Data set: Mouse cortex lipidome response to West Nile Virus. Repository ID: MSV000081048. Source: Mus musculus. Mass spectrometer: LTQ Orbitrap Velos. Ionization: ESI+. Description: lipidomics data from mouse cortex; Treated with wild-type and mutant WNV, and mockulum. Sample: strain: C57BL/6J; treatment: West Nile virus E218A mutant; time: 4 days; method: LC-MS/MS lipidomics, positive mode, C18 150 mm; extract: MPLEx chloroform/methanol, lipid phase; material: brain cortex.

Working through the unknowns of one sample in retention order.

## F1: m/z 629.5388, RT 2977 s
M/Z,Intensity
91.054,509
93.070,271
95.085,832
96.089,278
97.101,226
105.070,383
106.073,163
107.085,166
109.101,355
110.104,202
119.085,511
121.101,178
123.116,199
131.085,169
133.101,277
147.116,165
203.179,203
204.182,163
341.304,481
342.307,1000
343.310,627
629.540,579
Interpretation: Tentative composition C41H71O4+. The selected precursor is its M+2 isotope peak. Confidence 0.74.

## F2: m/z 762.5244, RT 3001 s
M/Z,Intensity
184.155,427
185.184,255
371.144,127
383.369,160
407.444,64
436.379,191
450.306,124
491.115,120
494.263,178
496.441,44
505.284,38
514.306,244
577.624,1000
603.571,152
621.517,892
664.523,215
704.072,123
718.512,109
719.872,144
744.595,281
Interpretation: The ion is C40H77NO10P+. This scan alone may not settle the call.

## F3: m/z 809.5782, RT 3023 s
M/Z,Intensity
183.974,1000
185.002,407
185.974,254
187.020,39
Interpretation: Tentative composition C45H82N2O8P+. This scan alone may not settle the call.
